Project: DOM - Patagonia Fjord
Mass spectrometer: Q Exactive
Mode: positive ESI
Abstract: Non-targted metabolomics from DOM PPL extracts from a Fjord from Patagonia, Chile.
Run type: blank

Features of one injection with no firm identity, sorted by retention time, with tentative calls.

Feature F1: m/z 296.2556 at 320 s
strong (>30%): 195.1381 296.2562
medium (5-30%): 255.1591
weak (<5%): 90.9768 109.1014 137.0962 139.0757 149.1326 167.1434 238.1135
No annotation.

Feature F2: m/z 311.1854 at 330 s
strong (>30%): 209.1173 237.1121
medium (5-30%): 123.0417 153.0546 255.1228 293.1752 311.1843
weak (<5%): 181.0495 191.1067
Mass differences fit C4H8 to 255.1228. Ion C17H27O5+, likely [M+H]+ of C17H26O5; structure open.

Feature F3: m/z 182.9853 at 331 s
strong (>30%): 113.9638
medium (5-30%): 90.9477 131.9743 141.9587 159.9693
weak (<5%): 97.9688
Likely inorganic or metal-containing ion.

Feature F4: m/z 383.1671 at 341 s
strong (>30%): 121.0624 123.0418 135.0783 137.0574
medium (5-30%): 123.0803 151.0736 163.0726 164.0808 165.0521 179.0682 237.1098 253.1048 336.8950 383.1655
Mass differences fit C6H10O4 to 237.1098. Ion C17H28NaO8+, likely [M+Na]+ of C17H28O8; structure open.

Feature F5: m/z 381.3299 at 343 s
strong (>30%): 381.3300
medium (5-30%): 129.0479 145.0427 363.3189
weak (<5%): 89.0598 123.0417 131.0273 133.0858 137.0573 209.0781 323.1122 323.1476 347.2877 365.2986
Mass differences fit H2O to 363.3189.

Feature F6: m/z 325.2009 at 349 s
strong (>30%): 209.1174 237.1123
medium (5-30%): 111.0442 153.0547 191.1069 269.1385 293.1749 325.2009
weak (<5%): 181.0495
Mass differences fit C4H8 to 269.1385. Ion C18H29O5+, likely [M+H]+ of C18H28O5; structure open.

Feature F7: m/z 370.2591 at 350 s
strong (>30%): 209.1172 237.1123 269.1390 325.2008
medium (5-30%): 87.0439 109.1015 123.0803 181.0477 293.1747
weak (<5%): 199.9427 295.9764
Mass differences fit C2H7N to 325.2008. Ion formula probably C20H36NO5+.

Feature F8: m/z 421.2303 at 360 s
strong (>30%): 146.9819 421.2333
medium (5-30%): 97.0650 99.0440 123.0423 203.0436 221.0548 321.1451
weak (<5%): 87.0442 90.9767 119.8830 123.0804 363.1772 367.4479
Unassigned.

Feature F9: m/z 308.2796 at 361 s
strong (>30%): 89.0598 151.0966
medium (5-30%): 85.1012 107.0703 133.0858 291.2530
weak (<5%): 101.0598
Mass differences fit NH3 to 291.2530. [M+NH4]+ of C16H34O4; a weak lead is 2-[2-(2-decoxyethoxy)ethoxy]ethanol, CCCCCCCCCCOCCOCCOCCO or something close to it.
Ranked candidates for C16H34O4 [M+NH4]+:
2-[2-(2-decoxyethoxy)ethoxy]ethanol, CCCCCCCCCCOCCOCCOCCO 56%
2-[2-[2-(8-methylnonoxy)ethoxy]ethoxy]ethanol, CC(C)CCCCCCCOCCOCCOCCO 11%
something else 33%

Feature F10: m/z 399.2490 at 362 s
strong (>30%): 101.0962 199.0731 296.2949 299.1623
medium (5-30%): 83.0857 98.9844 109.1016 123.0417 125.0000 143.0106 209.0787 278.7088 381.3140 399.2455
Likely Tri(butoxyethyl)phosphate, CCCCOCCOP(=O)(OCCOCCCC)OCCOCCCC (C18H39O7P, [M+H]+). Class: Organic phosphoric acids and derivatives.
Ranked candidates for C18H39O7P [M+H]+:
Tri(butoxyethyl)phosphate, CCCCOCCOP(=O)(OCCOCCCC)OCCOCCCC 88%
something else 12%

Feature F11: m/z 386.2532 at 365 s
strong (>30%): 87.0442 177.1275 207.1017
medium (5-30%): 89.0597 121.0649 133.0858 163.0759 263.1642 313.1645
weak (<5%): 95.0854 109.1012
Likely Cc1cc(CCC(=O)OCCOCCOCCO)cc(C(C)(C)C)c1O (C20H32O6, [M+NH4]+). Class: Benzene and substituted derivatives.
Ranked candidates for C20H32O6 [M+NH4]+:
Cc1cc(CCC(=O)OCCOCCOCCO)cc(C(C)(C)C)c1O 79%
something else 21%

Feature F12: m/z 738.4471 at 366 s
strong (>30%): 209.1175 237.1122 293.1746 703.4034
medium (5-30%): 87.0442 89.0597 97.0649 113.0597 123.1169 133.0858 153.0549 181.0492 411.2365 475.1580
Ranked ion formulas (unconfirmed): C36H70NO10P2+ (83% of fragment height).

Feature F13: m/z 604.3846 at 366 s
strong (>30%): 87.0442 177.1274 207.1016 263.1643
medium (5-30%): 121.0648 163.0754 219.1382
Likely Cc1cc(CCC(=O)OCCOCCOCCOC(=O)CCc2cc(C)c(O)c(C(C)(C)C)c2)cc(C(C)(C)C)c1O (C34H50O8, [M+NH4]+).
Ranked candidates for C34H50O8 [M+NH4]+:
Cc1cc(CCC(=O)OCCOCCOCCOC(=O)CCc2cc(C)c(O)c(C(C)(C)C)c2)cc(C(C)(C)C)c1O 85%
something else 15%

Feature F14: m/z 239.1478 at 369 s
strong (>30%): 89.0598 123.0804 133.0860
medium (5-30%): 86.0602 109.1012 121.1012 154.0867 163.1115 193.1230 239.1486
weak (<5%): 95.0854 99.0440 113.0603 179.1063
No annotation.

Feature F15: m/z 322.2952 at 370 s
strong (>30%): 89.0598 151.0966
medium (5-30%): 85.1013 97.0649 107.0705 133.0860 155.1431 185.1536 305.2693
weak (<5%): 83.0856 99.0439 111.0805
Mass differences fit NH3 to 305.2693. [M+NH4]+ of C17H36O4; a weak lead is 2-[2-(2-undecoxyethoxy)ethoxy]ethanol, CCCCCCCCCCCOCCOCCOCCO or something close to it.
Ranked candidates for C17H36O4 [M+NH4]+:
2-[2-(2-undecoxyethoxy)ethoxy]ethanol, CCCCCCCCCCCOCCOCCOCCO 68%
2-[2-[2-(9-methyldecoxy)ethoxy]ethoxy]ethanol, CC(C)CCCCCCCCOCCOCCOCCO 7%
something else 25%

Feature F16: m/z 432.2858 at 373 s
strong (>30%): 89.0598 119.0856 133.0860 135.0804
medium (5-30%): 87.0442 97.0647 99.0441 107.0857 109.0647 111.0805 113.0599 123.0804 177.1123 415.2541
No annotation.

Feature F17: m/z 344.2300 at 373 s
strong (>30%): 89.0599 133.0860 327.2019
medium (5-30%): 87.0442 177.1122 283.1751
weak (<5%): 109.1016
Tentatively heptaethylene glycol, OCCOCCOCCOCCOCCOCCOCCO (C14H30O8, [M+NH4]+). Class: Organooxygen compounds.
Ranked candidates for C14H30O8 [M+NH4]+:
heptaethylene glycol, OCCOCCOCCOCCOCCOCCOCCO 54%
something else 46%

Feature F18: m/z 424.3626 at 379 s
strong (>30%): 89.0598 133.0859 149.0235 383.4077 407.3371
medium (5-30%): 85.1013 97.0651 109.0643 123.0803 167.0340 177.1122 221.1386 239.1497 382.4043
[M+NH4]+ of C22H46O6; probably Laureth-5, CCCCCCCCCCCCOCCOCCOCCOCCOCCO or a near isomer. Class: Organooxygen compounds.
Ranked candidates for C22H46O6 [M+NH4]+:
Laureth-5, CCCCCCCCCCCCOCCOCCOCCOCCOCCO 37%
something else 63%

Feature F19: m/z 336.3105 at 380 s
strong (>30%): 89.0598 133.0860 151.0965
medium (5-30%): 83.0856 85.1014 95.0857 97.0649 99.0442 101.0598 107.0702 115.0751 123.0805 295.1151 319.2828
Mass differences fit NH3 to 319.2828. [M+NH4]+ of C18H38O4; a weak lead is Triethylene Glycol Monododecyl Ether, CCCCCCCCCCCCOCCOCCOCCO or something close to it. A better scan would help confirm this.
Ranked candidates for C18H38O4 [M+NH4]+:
Triethylene Glycol Monododecyl Ether, CCCCCCCCCCCCOCCOCCOCCO 58%
2-[2-[2-(10-methylundecoxy)ethoxy]ethoxy]ethanol, CC(C)CCCCCCCCCOCCOCCOCCO 4%
2-[2-[2-(3-methylundecoxy)ethoxy]ethoxy]ethanol, CCCCCCCCC(C)CCOCCOCCOCCO 3%
2-[2-[2-(9-methylundecoxy)ethoxy]ethoxy]ethanol, CCC(C)CCCCCCCCOCCOCCOCCO 3%
something else 32%

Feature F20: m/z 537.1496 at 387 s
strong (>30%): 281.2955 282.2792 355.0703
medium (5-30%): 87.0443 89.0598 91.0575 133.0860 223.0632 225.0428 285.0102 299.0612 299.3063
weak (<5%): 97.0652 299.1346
Likely siloxane background ion.

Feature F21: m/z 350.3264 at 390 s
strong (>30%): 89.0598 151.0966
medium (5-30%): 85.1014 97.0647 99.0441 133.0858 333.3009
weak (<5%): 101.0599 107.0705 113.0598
[M+NH4]+ of C19H40O4; a weak lead is 2-[2-(2-tridecoxyethoxy)ethoxy]ethanol, CCCCCCCCCCCCCOCCOCCOCCO or something close to it.
Ranked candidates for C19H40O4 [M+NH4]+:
2-[2-(2-tridecoxyethoxy)ethoxy]ethanol, CCCCCCCCCCCCCOCCOCCOCCO 55%
something else 45%

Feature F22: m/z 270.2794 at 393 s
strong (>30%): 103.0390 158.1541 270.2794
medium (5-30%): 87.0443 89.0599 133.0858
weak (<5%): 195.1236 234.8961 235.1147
Ion formula probably C17H36NO+. This spectrum alone may not be enough to confirm it.

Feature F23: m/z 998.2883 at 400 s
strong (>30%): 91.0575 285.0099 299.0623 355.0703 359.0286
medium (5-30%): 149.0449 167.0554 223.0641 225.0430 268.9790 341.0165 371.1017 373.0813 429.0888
Likely siloxane background ion.

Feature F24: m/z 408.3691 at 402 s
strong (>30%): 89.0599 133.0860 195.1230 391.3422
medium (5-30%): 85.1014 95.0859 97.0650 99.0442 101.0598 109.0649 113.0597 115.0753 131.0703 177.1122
Mass differences fit NH3 to 391.3422. [M+NH4]+ of C22H46O5; a weak lead is 2-[2-[2-(2-tetradecoxyethoxy)ethoxy]ethoxy]ethanol, CCCCCCCCCCCCCCOCCOCCOCCOCCO or something close to it. Class: Organooxygen compounds.
Ranked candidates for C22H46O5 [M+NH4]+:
2-[2-[2-(2-tetradecoxyethoxy)ethoxy]ethoxy]ethanol, CCCCCCCCCCCCCCOCCOCCOCCOCCO 64%
something else 36%

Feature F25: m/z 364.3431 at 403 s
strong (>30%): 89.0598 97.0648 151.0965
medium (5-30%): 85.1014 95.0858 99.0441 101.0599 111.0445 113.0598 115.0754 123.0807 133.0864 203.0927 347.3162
Mass differences fit NH3 to 347.3162. [M+NH4]+ of C20H42O4; a weak lead is 2-[2-(2-tetradecoxyethoxy)ethoxy]ethanol, CCCCCCCCCCCCCCOCCOCCOCCO or something close to it. Class: Organooxygen compounds.
Ranked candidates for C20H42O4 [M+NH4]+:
2-[2-(2-tetradecoxyethoxy)ethoxy]ethanol, CCCCCCCCCCCCCCOCCOCCOCCO 55%
something else 45%

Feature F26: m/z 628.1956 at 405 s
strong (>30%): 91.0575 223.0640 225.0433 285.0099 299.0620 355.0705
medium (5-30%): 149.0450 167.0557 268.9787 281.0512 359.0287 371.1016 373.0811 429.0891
Likely siloxane background ion.

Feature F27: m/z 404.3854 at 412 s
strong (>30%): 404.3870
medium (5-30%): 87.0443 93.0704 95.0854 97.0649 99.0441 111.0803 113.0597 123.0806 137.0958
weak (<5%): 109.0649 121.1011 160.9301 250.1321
Ranked ion formulas (unconfirmed): C22H50N3O3+ (73% of fragment height).

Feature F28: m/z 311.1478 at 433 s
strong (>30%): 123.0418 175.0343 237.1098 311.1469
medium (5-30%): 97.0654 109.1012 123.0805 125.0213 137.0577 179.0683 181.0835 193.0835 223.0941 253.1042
Ion C14H24NaO6+, likely [M+Na]+ of C14H24O6; structure open.

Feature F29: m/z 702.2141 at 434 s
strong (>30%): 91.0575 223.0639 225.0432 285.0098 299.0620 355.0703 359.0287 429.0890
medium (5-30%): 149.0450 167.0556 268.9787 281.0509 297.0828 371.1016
Likely siloxane background ion.
